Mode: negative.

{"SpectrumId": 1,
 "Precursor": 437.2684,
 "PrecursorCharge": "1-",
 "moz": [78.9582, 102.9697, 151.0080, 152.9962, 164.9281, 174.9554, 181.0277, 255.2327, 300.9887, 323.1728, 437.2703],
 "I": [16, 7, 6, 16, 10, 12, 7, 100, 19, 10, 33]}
Tentative composition C21H42O7P-. A better scan would help confirm this. tR 10.6 min. CE 40.

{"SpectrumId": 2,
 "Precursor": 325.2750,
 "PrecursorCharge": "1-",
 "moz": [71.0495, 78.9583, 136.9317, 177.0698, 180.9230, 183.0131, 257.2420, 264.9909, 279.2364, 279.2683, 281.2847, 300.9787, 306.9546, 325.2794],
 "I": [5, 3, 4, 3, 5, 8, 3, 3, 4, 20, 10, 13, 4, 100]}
Losses from the precursor: CH2O2 to 279.2683. tR 10.5 min. CE 40.

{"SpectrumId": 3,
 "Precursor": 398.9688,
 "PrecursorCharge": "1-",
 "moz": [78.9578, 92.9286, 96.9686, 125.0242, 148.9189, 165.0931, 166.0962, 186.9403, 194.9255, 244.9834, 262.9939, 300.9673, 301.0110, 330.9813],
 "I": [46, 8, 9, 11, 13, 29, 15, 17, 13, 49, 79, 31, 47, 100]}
Reads as inorganic or metal-containing ion. (p = 0.80). tR 10.8 min. CE 40.

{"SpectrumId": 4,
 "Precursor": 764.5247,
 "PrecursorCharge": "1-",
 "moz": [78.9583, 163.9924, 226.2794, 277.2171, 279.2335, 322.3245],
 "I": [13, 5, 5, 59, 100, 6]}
Tentative composition C43H75NO8P-. This ion alone may not settle the call. tR 10.7 min. CE 40.

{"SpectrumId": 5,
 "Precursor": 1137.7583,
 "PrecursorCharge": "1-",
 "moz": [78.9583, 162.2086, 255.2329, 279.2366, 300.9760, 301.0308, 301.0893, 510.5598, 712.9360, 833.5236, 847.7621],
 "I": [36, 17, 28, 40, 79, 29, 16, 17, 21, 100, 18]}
Tentative composition C63H110O15P-. tR 10.6 min. CE 40.

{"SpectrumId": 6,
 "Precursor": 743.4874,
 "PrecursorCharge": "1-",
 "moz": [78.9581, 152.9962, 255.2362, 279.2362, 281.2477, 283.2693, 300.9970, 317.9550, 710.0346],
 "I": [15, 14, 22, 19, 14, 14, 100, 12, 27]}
Tentative composition C40H72O10P-. A better scan would help confirm this. tR 10.3 min. CE 40.

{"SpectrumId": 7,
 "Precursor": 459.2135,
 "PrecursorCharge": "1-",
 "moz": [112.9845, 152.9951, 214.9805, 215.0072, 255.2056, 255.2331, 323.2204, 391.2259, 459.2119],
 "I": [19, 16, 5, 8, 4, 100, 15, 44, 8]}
Tentative composition C20H37NaO8P-. This ion alone may not settle the call. tR 10.5 min. CE 40.

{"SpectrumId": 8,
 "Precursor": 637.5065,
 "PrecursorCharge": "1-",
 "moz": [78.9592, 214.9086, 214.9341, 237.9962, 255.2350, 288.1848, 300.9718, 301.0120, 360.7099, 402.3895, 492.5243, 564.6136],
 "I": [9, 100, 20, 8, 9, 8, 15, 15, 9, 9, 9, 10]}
Reads as inorganic or metal-containing ion. (p = 0.65). tR 10.4 min. CE 40.

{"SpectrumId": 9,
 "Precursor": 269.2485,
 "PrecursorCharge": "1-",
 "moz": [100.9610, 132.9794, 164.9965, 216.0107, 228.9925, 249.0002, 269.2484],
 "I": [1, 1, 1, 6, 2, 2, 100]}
Tentative composition C17H33O2-. tR 10.9 min. CE 40.

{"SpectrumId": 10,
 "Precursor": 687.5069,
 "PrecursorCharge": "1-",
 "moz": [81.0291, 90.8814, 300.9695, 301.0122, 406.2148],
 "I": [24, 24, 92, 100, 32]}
Tentative composition C38H71O10-. A better scan would help confirm this. Much of the strong signal is not assigned to this ion. tR 10.8 min. CE 40.

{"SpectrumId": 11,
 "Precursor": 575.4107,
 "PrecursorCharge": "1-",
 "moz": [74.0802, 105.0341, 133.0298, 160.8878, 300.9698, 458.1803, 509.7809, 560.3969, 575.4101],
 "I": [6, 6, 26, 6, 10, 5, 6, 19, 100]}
Tentative composition C38H55O4-. A better scan would help confirm this. tR 10.6 min. CE 40.

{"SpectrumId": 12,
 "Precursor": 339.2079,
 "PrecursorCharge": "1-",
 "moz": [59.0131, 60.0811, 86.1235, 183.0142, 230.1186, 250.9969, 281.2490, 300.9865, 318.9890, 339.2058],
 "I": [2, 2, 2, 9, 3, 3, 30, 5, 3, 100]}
No annotation. tR 10.6 min. CE 40.

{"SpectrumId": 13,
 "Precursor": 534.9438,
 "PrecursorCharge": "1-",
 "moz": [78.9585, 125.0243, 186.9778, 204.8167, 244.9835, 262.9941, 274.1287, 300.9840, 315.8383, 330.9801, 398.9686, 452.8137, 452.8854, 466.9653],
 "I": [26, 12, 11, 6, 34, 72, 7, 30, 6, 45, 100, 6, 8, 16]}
Reads as inorganic or metal-containing ion. (p = 0.80). tR 10.3 min. CE 40.

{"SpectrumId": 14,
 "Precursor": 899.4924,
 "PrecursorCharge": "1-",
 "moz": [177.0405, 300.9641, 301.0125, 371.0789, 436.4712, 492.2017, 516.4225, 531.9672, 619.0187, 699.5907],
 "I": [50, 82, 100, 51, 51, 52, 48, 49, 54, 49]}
Tentative composition C44H77NaO15P-. This ion alone may not settle the call. tR 10.6 min. CE 40.

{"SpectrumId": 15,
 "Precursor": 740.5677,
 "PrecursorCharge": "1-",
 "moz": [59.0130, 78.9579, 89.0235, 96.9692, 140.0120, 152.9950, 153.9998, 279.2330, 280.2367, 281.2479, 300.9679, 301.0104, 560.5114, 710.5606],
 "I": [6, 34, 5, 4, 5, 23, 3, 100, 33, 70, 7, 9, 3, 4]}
Unknown. The spectrum may be mixed. tR 10.6 min. CE 40.

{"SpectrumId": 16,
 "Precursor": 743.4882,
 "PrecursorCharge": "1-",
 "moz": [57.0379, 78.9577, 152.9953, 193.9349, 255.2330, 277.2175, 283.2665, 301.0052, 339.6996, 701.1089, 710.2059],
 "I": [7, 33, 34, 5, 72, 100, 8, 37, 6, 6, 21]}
The ion is C40H72O10P-. tR 10.8 min. CE 40.

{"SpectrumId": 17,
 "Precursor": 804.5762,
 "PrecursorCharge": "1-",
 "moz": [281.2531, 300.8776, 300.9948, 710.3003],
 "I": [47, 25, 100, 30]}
The ion is C43H83NO10P-. Much of the strong signal is not assigned to this ion. tR 10.2 min. CE 40.

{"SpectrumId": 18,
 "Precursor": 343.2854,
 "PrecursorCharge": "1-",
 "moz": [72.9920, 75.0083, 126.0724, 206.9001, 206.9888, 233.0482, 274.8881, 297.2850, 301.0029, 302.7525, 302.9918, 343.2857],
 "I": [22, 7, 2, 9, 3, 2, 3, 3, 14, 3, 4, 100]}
No annotation. tR 10.3 min. CE 40.

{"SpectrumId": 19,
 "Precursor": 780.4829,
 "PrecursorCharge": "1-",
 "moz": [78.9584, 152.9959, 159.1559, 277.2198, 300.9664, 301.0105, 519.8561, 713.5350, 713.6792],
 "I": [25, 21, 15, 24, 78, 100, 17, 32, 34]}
Tentative composition C42H71NO10P-. Much of the strong signal is not assigned to this ion. tR 10.4 min. CE 40.

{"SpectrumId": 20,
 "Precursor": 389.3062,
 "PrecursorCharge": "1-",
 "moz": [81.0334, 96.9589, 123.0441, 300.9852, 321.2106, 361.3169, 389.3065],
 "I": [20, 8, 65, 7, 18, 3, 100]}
Candidate ion formulas, none certain: C25H41O3- (46% of fragment height). Top candidate: [M-H]- of C25H42O3. If C25H41O3-: peaks explained: 123.0441 C7H7O2-, 81.0334 C5H5O-. tR 10.5 min. CE 40.

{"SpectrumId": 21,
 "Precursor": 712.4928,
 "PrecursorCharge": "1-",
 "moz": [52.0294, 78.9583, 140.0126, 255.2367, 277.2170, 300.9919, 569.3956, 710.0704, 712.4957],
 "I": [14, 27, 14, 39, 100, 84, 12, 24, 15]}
The ion is C39H71NO8P-. tR 10.7 min. CE 40.

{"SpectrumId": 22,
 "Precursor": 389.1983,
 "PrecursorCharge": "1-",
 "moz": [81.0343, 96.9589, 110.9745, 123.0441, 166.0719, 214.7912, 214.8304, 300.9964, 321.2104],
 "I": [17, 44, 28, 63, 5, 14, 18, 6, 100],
 "ion": ["C5H5O-", "HO4S-", "CH3O4S-", "C7H7O2-", "", "", "", "", ""]}
Likely formula C16H34O4S ([M-H+HCOONa]-, ion C17H34NaO6S-). This ion alone may not settle the call. (p = 0.75) The spectrum may be mixed. tR 10.5 min. CE 40.

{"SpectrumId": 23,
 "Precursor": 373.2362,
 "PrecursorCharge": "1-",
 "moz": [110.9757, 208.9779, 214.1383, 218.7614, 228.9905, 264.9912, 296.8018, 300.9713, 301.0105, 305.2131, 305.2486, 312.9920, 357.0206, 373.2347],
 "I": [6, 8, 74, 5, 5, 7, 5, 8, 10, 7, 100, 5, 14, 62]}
Tentative composition C21H34NaO4-. This ion alone may not settle the call. tR 10.3 min. CE 40.

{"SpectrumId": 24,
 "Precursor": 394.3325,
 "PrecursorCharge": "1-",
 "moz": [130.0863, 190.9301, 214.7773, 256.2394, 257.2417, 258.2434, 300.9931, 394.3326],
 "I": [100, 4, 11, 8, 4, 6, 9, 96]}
Candidate ion formulas, none certain: C24H44NO3- (44% of fragment height). Top candidate: [M-H]- of C24H45NO3. tR 10.4 min. CE 40.

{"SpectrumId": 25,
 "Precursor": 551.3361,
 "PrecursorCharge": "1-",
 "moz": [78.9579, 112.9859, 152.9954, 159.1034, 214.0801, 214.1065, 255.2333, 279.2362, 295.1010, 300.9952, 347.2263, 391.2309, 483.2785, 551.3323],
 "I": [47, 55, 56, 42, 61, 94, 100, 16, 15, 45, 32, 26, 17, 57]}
The ion is C27H52O9P-. A better scan would help confirm this. tR 10.3 min. CE 40.

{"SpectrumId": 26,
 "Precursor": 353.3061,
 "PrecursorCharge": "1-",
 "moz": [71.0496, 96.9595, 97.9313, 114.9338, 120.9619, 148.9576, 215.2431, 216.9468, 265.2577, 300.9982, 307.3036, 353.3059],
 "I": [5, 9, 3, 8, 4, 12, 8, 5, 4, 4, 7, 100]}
Tentative composition C22H41O3-. tR 10.5 min. CE 40.

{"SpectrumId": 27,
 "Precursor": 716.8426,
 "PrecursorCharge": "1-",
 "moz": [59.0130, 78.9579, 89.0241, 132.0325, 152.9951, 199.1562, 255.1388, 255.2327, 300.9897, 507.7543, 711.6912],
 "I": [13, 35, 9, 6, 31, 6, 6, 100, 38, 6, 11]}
Unknown. The spectrum may be mixed. tR 10.9 min. CE 40.

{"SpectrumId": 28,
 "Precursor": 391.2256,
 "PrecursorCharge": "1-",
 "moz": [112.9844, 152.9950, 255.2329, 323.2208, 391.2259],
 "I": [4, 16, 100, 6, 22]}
Tentative composition C19H36O6P-. This ion alone may not settle the call. tR 10.5 min. CE 40.

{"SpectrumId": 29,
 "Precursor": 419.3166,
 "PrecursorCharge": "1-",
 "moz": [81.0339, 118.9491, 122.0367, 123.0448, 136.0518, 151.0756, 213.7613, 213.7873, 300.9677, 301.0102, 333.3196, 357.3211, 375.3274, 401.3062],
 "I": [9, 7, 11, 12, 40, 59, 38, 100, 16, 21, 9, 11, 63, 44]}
Tentative composition C26H43O4-. The spectrum may be mixed. tR 10.4 min. CE 40.

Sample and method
Source: Triticum aestivum
MS platform: Thermo Q Exactive HF-X Orbitrap
Material: grain
Extract: 80% methanol
Strain: Zhoumai 22
Method: negative polarity, C18
This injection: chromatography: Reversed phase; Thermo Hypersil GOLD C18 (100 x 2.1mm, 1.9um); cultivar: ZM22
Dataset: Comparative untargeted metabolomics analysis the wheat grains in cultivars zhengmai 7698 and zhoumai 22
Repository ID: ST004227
